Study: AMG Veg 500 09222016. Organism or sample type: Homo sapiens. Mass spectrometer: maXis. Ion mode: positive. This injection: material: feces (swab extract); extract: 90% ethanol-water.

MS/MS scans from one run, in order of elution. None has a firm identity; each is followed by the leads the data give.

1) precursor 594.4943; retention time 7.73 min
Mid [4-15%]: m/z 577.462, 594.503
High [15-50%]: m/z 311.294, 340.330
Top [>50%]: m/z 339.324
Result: Ion C32H68NO8+, likely [M+NH4]+ of C32H64O8; structure open. Much of the strong signal is not assigned to this ion.

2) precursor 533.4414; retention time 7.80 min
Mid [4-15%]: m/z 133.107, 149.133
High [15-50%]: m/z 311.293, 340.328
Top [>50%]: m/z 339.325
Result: Ion C30H61O7+, likely [M+H]+ of C30H60O7; structure open.
Candidates for C30H60O7 [M+H]+, with the chance of each: CCCCCCCCCCCCCCCCCCCC(=O)OCCOCCOCCOCCOCCO (in silico) 0.22 | not listed 0.78
Assigned peaks: 149.133 C11H17+ | 311.293 C20H39O2+ | 339.325 C22H43O2+

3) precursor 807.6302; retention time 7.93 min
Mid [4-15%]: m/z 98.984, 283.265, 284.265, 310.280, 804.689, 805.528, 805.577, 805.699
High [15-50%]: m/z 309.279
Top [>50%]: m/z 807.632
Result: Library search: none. Formula: undetermined.

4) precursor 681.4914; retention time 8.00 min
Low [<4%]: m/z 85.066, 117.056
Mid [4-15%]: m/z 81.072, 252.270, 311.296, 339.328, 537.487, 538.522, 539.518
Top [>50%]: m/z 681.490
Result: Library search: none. Formula: undetermined. Fragments with one fitting formula: 85.066 C5H9O+.

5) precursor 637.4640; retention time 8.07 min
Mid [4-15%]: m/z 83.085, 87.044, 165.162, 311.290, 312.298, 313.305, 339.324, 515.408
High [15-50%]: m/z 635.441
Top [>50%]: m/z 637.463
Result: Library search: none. Formula: undetermined. Fragments with one fitting formula: 87.044 C4H7O2+, 83.085 C6H11+.

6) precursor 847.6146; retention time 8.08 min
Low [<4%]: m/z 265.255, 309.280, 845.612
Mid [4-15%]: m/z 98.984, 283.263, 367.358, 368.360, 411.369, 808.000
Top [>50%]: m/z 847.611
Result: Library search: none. Formula: undetermined.

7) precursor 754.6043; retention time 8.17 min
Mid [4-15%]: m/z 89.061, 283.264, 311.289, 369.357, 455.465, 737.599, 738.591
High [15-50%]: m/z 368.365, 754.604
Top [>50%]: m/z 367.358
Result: Ion C40H84NO11+, likely [M+NH4]+ of C40H80O11; structure open.
Candidates for C40H80O11 [M+NH4]+, with the chance of each: CCCCCCCCCCCCCCCCCCCCCC(=O)OCCOCCOCCOCCOCCOCCOCCOCCOCCO (in silico) 0.20 | not listed 0.80
Assigned peaks: 283.264 C18H35O2+ | 367.358 C24H47O2+ | 754.604 precursor

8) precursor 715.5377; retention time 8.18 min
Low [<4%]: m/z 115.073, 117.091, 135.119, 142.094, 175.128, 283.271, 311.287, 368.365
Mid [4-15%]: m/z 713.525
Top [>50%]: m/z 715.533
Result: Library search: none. Formula: undetermined.

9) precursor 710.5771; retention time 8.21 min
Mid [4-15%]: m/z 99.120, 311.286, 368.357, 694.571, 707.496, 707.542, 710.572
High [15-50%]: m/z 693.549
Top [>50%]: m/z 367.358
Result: Ion formula probably C38H80NO10+.
Assigned peaks: 367.358 C24H47O2+ | 693.549 C38H77O10+ loss of NH3 | 710.572 precursor

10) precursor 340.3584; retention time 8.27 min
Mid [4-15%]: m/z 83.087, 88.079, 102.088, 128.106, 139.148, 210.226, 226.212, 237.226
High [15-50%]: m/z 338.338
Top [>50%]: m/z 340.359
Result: Ion formula probably C22H46NO+. A better scan would help confirm this.

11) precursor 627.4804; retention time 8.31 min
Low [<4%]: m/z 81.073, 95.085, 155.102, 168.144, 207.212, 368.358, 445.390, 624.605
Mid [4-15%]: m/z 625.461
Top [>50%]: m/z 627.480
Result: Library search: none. Formula: undetermined. Fragments with one fitting formula: 95.085 C7H11+.

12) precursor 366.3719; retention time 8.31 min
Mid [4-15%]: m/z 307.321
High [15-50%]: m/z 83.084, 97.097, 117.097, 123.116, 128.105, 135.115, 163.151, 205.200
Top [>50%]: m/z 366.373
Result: Ion formula probably C24H48NO+. A better scan would help confirm this. Much of the strong signal is not assigned to this ion.

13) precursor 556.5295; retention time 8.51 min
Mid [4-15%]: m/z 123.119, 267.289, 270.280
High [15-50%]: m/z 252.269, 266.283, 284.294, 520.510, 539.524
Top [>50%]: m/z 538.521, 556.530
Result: Probably Cer 34:0;O3, C34H69NO4, as [M+H]+.
Assigned peaks: 252.269 C17H34N+ | 270.280 C17H36NO+ | 284.294 C18H38NO+ | 520.510 C34H66NO2+ loss of 2 H2O | 538.521 C34H68NO3+ loss of H2O | 556.530 precursor

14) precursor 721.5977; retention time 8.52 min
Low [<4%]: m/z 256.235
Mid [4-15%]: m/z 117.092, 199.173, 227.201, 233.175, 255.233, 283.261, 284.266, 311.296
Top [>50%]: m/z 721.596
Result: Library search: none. Formula: undetermined. Fragments with one fitting formula: 117.092 C6H13O2+.

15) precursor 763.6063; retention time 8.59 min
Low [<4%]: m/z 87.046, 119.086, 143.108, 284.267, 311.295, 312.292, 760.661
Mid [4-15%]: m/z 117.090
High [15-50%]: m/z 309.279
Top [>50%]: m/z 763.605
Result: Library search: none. Formula: undetermined. Fragments with one fitting formula: 119.086 C9H11+.

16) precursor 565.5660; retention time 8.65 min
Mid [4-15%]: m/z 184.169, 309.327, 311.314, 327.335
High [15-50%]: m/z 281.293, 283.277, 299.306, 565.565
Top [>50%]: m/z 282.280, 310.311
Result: [M+H]+ of C36H72N2O2; probably N-[2-(hexadecanoylamino)ethyl]octadecanamide, CCCCCCCCCCCCCCCCCC(=O)NCCNC(=O)CCCCCCCCCCCCCCC or a near isomer. Likely class: Fatty Acyls.
Candidates for C36H72N2O2 [M+H]+, with the chance of each: N-[2-(hexadecanoylamino)ethyl]octadecanamide, CCCCCCCCCCCCCCCCCC(=O)NCCNC(=O)CCCCCCCCCCCCCCC 0.76 | not listed 0.24
Assigned peaks: 184.169 C11H22NO+ | 282.280 C18H36NO+ | 299.306 C18H39N2O+ | 309.327 C20H41N2+ | 310.311 C20H40NO+ | 327.335 C20H43N2O+ | 565.565 precursor

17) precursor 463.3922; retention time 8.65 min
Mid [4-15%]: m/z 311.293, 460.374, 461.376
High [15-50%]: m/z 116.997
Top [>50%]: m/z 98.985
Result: Ion formula probably C26H56O4P+.
Assigned peaks: 98.985 H4O4P+

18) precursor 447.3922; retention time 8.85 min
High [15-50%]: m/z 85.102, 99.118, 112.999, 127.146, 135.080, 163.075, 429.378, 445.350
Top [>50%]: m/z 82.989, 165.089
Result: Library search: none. Formula: undetermined. Fragments with one fitting formula: 99.118 C7H15+, 85.102 C6H13+.

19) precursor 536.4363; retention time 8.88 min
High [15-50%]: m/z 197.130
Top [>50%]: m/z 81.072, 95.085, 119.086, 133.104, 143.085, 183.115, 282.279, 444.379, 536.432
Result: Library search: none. Formula: undetermined. Fragments with one fitting formula: 143.085 C11H11+, 119.086 C9H11+, 95.085 C7H11+.

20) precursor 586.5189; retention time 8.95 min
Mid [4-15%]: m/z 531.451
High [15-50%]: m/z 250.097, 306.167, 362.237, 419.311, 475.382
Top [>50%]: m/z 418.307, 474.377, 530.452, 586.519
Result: Ion formula probably C36H69NNaO3+. Another ion of the same compound would help confirm this. Much of the strong signal is not assigned to this ion.

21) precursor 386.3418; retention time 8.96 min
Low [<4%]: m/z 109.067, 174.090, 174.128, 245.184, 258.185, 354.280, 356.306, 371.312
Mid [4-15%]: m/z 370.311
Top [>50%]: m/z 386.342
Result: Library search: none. Candidate ion formulas, none certain: C26H44NO+, score 0.28. Fragments with one fitting formula: 174.128 C12H16N+.

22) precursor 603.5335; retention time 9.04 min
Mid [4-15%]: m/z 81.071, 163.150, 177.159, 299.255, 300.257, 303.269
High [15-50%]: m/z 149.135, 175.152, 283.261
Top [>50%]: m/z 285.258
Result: Ion formula probably C39H71O4+.

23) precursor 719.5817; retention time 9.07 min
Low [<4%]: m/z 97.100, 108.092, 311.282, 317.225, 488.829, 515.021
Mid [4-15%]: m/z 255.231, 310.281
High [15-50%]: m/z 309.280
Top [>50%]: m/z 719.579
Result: Ion formula probably C44H79O7+.
Assigned peaks: 255.231 C16H31O2+ | 309.280 C20H37O2+ | 317.225 C24H29+ | 719.579 precursor

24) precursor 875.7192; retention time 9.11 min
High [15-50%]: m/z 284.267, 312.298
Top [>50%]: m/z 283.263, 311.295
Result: Tentatively CCCCCCCCCCCCCCCCCC(=O)OCCOCCOCCOCCOCCOCCOCCOCCOC(=O)CCCCCCCCCCCCCCC or a related isomer (C50H98O11, [M+H]+).
Candidates for C50H98O11 [M+H]+, with the chance of each: CCCCCCCCCCCCCCCCCC(=O)OCCOCCOCCOCCOCCOCCOCCOCCOC(=O)CCCCCCCCCCCCCCC 0.40 | not listed 0.60
Assigned peaks: 283.263 C18H35O2+ | 311.295 C20H39O2+

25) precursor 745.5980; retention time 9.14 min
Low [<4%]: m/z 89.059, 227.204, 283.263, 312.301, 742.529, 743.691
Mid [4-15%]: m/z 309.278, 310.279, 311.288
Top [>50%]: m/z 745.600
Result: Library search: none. Formula: undetermined. Fragments with one fitting formula: 89.059 C4H9O2+.

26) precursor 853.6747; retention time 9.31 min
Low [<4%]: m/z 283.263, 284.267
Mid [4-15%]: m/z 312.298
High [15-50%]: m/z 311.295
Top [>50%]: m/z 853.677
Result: Tentatively CCCCCCCCCCCCCCCCCC(=O)OCCOCCOCCOCCOCCOCCOCCOC(=O)CCCCCCCCCCCCCCC or a related isomer (C48H94O10, [M+Na]+). Another ion of the same compound would help confirm this.
Assigned peaks: 283.263 C18H35O2+ | 311.295 C20H39O2+

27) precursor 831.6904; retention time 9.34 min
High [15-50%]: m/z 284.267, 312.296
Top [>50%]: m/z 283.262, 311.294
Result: Ion formula probably C48H95O10+. Another ion of the same compound would help confirm this.
Assigned peaks: 283.262 C18H35O2+ | 311.294 C20H39O2+

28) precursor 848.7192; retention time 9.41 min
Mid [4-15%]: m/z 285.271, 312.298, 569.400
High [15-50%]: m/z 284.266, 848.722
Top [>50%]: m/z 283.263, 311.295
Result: Tentatively CCCCCCCCCCCCCCCCCC(=O)OCCOCCOCCOCCOCCOCCOCCOC(=O)CCCCCCCCCCCCCCC or a related isomer (C48H94O10, [M+NH4]+). Likely class: Glycerolipids.
Candidates for C48H94O10 [M+NH4]+, with the chance of each: CCCCCCCCCCCCCCCCCC(=O)OCCOCCOCCOCCOCCOCCOCCOC(=O)CCCCCCCCCCCCCCC 0.44 | not listed 0.56
Assigned peaks: 283.263 C18H35O2+ | 311.295 C20H39O2+ | 848.722 precursor

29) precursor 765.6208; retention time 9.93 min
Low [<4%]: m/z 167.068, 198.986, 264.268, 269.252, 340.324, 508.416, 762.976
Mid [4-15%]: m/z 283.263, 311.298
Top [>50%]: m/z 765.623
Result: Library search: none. Formula: undetermined.

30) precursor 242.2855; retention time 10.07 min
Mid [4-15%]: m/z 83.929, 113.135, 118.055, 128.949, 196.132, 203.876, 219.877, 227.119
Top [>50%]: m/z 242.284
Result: Ion formula probably C16H36N+. A better scan would help confirm this.
